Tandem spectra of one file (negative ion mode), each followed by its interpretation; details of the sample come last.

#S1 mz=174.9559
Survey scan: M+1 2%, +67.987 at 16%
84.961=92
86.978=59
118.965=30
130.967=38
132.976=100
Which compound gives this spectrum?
Likely inorganic or metal-containing ion. This scan alone may not settle the call. Observed at 264 s. CE 15.

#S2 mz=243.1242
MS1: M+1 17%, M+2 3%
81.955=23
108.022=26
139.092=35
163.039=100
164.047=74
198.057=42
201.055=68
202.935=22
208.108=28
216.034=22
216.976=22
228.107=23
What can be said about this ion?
Composition C12H19O5-; not identified further. This scan alone may not settle the call. Some main peaks are unassigned, so the spectrum may be mixed. Observed at 272 s. CE 15.

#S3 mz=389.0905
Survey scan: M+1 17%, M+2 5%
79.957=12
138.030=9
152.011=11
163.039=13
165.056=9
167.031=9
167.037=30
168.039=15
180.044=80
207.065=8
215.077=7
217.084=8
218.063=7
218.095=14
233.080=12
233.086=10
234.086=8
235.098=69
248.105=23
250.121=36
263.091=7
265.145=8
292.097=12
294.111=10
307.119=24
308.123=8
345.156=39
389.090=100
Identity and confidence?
Ion formula probably C16H21O9S-. Observed at 290 s. CE 15.
Peak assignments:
  389.090: C16H21O9S- precursor
  307.119: C16H19O6- (loss of H2O3S)
  265.145: C15H21O4- (loss of CO5S)
  263.091: C14H15O5- (loss of C2H6O4S)
  235.098: C13H15O4- (loss of C3H6O5S)
  233.086: C10H17O4S- (loss of C6H4O5)
  215.077: C6H15O8- (loss of C10H6OS)
  207.065: C11H11O4- (loss of C5H10O5S)
  165.056: C9H9O3-
  163.039: C9H7O3-

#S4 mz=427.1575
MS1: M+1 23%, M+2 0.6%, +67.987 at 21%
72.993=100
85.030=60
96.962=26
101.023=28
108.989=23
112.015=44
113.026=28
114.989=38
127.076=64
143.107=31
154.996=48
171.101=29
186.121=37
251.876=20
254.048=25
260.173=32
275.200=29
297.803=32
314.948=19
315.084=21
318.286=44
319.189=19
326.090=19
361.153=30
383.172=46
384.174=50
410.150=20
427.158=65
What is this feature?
Ion formula probably C18H28NaO10-. This ion alone may not settle the call. Observed at 288 s. CE 15.
Peak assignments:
  427.158: C18H28NaO10- precursor
  383.172: C17H28NaO8- (loss of CO2)
  361.153: C16H25O9- (loss of C2H3NaO)
  171.101: C7H16NaO3-
  154.996: C4H4NaO5-
  143.107: C8H15O2-
  127.076: C7H11O2-
  108.989: C3H2NaO3-
  85.030: C4H5O2-
  72.993: C2HO3-

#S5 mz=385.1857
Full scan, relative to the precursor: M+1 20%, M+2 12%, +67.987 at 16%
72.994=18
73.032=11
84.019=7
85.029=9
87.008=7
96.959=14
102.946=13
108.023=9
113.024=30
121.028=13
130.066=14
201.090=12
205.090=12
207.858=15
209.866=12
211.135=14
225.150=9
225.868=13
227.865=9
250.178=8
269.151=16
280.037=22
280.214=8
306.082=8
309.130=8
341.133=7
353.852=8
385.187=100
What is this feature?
Unknown. Observed at 267 s. CE 15.

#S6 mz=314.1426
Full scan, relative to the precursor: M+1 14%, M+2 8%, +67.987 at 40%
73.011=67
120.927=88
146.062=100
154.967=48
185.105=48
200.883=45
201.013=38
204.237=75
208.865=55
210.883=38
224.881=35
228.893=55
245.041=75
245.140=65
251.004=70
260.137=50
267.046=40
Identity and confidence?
Ion formula probably C15H24NO4S-. This scan alone may not settle the call. Some main peaks are unassigned, so the spectrum may be mixed. Observed at 305 s. CE 15.

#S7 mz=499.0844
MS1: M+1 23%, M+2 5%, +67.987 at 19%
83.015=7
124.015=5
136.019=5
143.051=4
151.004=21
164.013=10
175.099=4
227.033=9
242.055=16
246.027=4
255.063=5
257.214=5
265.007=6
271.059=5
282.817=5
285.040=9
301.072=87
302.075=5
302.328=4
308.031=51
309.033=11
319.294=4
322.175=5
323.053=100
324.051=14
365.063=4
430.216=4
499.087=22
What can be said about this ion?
Ion C22H20NaO12-, likely [M+Na-2H]- of C22H22O12; structure open. This ion alone may not settle the call. Observed at 319 s. CE 15.
Peak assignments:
  499.087: C22H20NaO12- precursor
  365.063: C18H14NaO7- (loss of C4H6O5)
  323.053: C16H12NaO6- (loss of C6H8O6)
  271.059: C13H12NaO5-
  255.063: C13H12NaO4-
  143.051: C10H7O-
  83.015: C4H3O2-

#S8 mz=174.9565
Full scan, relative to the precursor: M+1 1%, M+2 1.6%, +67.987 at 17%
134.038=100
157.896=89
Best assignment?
Composition CH5O6P2-; not identified further. This scan alone may not settle the call. Some main peaks are unassigned, so the spectrum may be mixed. Observed at 320 s. CE 15.

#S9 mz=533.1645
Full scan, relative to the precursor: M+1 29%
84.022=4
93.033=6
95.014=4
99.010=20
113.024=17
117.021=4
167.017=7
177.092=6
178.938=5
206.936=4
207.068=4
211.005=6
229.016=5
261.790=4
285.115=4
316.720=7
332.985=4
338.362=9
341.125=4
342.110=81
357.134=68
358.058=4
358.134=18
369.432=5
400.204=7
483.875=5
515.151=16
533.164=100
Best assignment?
Ion C26H29O12-, likely [M-H]- of C26H30O12; structure open. Observed at 315 s. CE 15.
Peak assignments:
  533.164: C26H29O12- precursor
  357.134: C20H21O6- (loss of C6H8O6)
  341.125: C16H21O8- (loss of C10H8O4)
  285.115: C17H17O4-
  177.092: C11H13O2-
  117.021: C4H5O4-
  113.024: C5H5O3-
  99.010: C4H3O3-
  95.014: C5H3O2-
  93.033: C6H5O-

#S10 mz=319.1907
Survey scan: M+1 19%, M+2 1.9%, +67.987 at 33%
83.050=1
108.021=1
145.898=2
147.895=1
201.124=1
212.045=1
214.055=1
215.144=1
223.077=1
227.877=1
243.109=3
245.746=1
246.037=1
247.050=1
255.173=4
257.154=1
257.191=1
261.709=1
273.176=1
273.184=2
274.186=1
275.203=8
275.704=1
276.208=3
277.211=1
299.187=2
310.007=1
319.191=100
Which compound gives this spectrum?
Composition C19H27O4-; not identified further. Observed at 287 s. CE 15.

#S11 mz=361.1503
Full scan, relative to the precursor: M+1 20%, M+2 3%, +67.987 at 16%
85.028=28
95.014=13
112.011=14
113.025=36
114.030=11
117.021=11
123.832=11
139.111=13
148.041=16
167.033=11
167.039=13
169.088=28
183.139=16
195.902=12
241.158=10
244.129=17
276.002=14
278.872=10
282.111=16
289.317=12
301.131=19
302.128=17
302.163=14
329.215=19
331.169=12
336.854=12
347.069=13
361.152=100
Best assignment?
Precursor loses C2H4O2 to 301.131. Observed at 302 s. CE 15.

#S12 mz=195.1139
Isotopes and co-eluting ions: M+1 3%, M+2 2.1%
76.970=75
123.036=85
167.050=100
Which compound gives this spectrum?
Ion formula probably C10H15N2O2-. This scan alone may not settle the call. Some main peaks are unassigned, so the spectrum may be mixed. Observed at 263 s. CE 15.

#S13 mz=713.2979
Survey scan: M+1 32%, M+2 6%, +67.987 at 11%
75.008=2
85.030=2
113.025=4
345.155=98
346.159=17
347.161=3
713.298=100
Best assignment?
Ranked ion formulas (unconfirmed): C29H49N2O18- 0.51. The first would be C29H50N2O18 as [M-H]-. Observed at 293 s. CE 15.

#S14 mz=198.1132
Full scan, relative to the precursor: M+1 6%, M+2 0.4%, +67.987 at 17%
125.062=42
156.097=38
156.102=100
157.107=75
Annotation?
Ion C10H16NO3-, likely [M-H]- of C10H17NO3; structure open. Observed at 319 s. CE 15.
Peak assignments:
  156.102: C8H14NO2- (loss of C2H2O)
  125.062: C7H9O2- (loss of C3H7NO)

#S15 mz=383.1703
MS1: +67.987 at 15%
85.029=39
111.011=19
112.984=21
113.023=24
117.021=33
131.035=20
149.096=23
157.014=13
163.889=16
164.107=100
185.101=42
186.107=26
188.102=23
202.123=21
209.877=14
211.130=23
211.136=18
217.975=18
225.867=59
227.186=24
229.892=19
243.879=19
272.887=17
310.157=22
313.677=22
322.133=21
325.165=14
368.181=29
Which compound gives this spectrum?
Ion formula probably C19H27O8-. This scan alone may not settle the call. Some main peaks are unassigned, so the spectrum may be mixed. Observed at 302 s. CE 15.

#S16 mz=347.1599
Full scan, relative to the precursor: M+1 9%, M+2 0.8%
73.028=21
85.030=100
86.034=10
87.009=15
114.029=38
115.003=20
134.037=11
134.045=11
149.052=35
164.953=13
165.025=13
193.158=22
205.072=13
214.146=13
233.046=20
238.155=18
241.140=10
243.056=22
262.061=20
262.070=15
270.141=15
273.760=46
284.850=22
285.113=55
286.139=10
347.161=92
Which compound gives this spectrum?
Not annotated. Observed at 296 s. CE 15.

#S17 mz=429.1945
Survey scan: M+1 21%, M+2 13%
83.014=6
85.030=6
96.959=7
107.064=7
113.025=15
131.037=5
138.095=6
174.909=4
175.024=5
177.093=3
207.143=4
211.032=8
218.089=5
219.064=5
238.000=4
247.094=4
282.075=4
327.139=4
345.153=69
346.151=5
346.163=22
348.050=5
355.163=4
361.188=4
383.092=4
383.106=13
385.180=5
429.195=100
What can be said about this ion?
Not annotated. Observed at 292 s. CE 15.

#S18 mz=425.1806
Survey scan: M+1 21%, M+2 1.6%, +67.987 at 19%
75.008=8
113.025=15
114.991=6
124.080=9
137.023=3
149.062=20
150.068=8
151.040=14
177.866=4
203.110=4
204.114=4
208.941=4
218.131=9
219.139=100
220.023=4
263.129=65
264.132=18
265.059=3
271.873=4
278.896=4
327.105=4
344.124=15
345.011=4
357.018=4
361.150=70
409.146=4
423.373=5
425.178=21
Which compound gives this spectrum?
Ion formula probably C21H29O9-. Observed at 308 s. CE 15.
Peak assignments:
  425.178: C21H29O9- precursor
  361.150: C16H25O9- (loss of C5H4)
  263.129: C15H19O4- (loss of C6H10O5)
  219.139: C14H19O2-
  151.040: C8H7O3-
  149.062: C9H9O2-
  113.025: C5H5O3-
  75.008: C2H3O3-

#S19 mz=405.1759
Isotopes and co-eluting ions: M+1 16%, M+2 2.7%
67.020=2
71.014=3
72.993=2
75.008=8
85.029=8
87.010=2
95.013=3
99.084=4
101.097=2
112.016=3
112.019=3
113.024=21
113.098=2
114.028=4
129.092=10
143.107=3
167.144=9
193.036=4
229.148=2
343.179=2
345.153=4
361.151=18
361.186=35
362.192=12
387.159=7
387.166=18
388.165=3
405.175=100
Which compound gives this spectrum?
Ion formula probably C18H29O10-. Observed at 279 s. CE 15.
Peak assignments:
  405.175: C18H29O10- precursor
  387.166: C18H27O9- (loss of H2O)
  361.186: C17H29O8- (loss of CO2)
  361.151: C16H25O9- (loss of C2H4O)
  345.153: C16H25O8- (loss of C2H4O2)
  343.179: C17H27O7- (loss of CH2O3)
  193.036: C6H9O7-
  167.144: C11H19O-
  143.107: C8H15O2-
  129.092: C7H13O2-
  113.098: C7H13O-
  113.024: C5H5O3-
  101.097: C6H13O-
  95.013: C5H3O2-
  87.010: C3H3O3-
  85.029: C4H5O2-
  75.008: C2H3O3-
  72.993: C2HO3-
  71.014: C3H3O2-
  67.020: C4H3O-

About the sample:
Acquired on: Waters SYNAPT G2-S
